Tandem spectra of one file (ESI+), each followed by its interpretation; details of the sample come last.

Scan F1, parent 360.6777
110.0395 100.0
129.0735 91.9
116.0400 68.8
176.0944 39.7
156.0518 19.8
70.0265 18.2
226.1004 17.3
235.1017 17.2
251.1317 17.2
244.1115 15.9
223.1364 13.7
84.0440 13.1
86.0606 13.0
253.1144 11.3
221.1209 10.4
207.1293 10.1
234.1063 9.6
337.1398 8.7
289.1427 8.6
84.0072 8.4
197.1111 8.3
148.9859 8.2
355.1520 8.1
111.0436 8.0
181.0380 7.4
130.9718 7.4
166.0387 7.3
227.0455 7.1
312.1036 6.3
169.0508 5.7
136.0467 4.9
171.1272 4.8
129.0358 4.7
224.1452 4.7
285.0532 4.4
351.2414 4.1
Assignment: Low-mass fragments fit 86.0606 C4H8NO+, 84.0440 C4H6NO+. No formula scored well. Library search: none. It comes off at 119 s.

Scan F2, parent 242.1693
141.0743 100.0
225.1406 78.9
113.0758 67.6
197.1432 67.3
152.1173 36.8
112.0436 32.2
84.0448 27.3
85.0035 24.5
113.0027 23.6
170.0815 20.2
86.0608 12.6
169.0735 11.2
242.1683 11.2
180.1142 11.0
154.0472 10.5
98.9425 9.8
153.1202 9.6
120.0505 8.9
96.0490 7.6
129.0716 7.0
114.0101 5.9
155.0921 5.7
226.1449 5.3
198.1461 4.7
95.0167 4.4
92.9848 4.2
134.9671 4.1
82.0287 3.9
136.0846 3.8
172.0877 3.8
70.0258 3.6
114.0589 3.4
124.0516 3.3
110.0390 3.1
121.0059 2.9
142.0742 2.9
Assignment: No formula scored well. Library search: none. It comes off at 41 s.

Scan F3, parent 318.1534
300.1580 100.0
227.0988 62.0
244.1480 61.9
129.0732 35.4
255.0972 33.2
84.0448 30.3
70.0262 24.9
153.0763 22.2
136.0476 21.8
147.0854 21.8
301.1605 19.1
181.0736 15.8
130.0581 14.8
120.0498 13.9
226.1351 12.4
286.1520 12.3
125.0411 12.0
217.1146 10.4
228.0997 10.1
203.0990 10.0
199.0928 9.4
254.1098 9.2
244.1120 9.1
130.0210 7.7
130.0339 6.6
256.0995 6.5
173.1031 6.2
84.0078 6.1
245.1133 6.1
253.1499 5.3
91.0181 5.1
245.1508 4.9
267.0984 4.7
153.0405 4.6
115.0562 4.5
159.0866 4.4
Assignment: Low-mass fragments fit 173.1031 C6H13N4O2+, 84.0448 C4H6NO+, 84.0078 C3H2NO2+. No formula scored well. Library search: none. It comes off at 139 s.

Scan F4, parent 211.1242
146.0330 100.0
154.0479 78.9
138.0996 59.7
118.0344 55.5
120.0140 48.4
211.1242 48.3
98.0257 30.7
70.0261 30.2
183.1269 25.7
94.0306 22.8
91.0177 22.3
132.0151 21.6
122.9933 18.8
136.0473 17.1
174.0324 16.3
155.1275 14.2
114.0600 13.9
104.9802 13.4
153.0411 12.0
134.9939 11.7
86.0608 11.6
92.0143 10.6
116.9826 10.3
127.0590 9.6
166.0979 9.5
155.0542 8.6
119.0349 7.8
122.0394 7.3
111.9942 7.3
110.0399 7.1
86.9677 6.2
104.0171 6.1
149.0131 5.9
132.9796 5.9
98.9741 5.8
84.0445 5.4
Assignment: No formula scored well. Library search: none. It comes off at 32 s.

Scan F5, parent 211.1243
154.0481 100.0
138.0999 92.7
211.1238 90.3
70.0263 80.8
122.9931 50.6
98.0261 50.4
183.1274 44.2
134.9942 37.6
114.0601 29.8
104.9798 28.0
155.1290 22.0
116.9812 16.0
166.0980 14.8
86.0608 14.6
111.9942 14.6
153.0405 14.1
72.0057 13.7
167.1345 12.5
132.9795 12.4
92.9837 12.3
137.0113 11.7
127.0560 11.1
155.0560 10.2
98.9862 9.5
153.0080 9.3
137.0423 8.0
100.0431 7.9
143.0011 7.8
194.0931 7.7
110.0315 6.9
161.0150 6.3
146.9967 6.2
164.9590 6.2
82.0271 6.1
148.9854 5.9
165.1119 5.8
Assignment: Losses from the precursor: CO2 to 167.1345. No formula scored well. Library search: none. It comes off at 11 s.

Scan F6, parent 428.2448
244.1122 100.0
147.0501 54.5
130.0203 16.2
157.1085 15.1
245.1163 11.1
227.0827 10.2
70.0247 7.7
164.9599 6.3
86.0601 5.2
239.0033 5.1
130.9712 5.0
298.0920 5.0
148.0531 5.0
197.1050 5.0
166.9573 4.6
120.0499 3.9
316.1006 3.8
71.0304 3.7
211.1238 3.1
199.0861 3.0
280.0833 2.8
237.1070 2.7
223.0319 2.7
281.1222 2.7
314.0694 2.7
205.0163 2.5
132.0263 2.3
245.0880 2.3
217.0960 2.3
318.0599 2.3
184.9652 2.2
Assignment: Low-mass fragments fit 157.1085 C6H13N4O+, 86.0601 C4H8NO+. No formula scored well. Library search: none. It comes off at 71 s.

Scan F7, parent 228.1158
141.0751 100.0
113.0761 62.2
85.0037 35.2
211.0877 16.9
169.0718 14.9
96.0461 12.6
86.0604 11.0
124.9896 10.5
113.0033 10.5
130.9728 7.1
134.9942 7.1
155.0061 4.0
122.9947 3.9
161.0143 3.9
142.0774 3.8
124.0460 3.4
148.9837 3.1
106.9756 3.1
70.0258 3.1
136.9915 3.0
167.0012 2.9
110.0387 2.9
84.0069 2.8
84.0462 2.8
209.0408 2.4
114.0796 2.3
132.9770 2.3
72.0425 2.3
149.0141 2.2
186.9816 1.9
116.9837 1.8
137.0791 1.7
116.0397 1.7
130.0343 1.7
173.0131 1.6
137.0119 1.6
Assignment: Losses from the precursor: NH3 to 211.0877. Low-mass fragments fit 86.0604 C4H8NO+. No formula scored well. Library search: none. It comes off at 46 s.

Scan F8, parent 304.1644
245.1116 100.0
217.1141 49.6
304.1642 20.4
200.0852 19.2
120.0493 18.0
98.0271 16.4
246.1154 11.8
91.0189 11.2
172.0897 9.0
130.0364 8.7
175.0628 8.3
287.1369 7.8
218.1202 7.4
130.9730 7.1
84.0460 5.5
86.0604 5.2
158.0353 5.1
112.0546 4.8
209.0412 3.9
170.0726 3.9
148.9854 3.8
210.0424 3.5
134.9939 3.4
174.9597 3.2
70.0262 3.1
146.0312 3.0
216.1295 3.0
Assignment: Reads as magnesium adduct ion (MgC14H29O3Cl+). It comes off at 61 s.

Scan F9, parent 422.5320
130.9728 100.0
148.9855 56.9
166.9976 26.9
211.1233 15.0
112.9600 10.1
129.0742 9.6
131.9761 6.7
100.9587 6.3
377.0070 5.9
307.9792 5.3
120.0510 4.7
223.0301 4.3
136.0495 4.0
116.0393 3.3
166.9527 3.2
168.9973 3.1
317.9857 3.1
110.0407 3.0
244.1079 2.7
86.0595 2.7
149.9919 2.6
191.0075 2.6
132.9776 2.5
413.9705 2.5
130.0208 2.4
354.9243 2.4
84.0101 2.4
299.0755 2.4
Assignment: Reads as inorganic or metal-containing ion. It comes off at 131 s.

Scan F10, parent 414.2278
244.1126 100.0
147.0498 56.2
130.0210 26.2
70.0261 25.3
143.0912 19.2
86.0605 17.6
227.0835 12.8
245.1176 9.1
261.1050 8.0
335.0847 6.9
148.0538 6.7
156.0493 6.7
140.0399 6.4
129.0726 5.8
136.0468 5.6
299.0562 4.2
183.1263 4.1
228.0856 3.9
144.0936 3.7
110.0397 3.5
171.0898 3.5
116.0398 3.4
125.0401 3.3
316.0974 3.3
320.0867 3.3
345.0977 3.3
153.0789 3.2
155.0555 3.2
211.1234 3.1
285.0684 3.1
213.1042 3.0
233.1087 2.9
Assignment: Reads as magnesium adduct ion (MgC18H36N3O4S+). It comes off at 86 s.

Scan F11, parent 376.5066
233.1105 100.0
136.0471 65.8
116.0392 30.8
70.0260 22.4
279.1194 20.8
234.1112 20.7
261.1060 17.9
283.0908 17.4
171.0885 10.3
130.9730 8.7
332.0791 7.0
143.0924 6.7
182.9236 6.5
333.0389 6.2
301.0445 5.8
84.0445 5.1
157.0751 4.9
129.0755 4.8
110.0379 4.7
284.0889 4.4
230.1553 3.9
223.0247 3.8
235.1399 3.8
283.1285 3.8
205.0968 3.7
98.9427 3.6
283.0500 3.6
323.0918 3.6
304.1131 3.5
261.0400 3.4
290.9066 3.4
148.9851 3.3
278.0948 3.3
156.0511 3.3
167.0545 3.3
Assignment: Reads as inorganic or metal-containing ion. A better scan would help confirm this. It comes off at 82 s.

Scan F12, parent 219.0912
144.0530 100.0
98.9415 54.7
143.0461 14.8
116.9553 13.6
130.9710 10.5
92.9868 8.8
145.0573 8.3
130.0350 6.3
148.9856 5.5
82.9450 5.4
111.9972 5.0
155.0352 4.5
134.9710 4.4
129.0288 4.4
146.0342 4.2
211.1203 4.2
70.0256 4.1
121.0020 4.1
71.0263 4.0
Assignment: Reads as inorganic or metal-containing ion. A better scan would help confirm this. It comes off at 95 s.

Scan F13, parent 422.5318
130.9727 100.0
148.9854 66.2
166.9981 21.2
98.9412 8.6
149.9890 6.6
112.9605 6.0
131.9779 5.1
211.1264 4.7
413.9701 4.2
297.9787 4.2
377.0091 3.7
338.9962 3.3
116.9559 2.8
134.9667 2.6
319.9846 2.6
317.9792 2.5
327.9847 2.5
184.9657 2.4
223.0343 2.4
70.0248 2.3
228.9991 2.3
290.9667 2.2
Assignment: Reads as inorganic or metal-containing ion. It comes off at 2 s.

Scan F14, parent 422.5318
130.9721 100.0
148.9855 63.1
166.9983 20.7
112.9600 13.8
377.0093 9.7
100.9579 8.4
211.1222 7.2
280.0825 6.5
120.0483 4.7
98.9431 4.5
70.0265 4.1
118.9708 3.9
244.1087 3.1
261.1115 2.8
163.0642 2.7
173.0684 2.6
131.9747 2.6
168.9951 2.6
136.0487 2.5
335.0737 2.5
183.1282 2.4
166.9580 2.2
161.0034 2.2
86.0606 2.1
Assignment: Reads as inorganic or metal-containing ion. It comes off at 85 s.

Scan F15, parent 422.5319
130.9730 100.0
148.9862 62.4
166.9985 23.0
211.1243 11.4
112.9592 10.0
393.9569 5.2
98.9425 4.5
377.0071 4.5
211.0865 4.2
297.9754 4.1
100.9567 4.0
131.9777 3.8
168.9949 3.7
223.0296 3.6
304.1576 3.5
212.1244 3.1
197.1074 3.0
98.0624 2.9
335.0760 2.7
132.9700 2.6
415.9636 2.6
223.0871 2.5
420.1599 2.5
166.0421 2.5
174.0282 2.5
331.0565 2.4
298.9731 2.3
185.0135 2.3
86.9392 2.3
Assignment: Reads as inorganic or metal-containing ion. It comes off at 54 s.

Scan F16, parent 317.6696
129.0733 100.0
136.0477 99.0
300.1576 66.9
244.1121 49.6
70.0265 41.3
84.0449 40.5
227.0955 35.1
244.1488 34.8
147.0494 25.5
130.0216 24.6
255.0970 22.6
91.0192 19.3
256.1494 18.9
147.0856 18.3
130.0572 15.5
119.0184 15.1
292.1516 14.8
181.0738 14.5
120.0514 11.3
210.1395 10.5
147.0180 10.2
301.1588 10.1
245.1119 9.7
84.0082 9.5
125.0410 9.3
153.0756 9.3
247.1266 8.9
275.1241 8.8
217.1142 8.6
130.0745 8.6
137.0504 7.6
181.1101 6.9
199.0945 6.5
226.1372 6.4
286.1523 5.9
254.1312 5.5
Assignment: Low-mass fragments fit 84.0449 C4H6NO+, 84.0082 C3H2NO2+. No formula scored well. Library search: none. It comes off at 135 s.

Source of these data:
Source: Staphylococcus sp.
Acquired on: impact HD
Sample: material: culture extract of skin isolate; extract: SPE HLB, 100% MeOH elution; setting: human skin isolate; medium: TSB
Data set: Human Skin Microbiome Isolates
MassIVE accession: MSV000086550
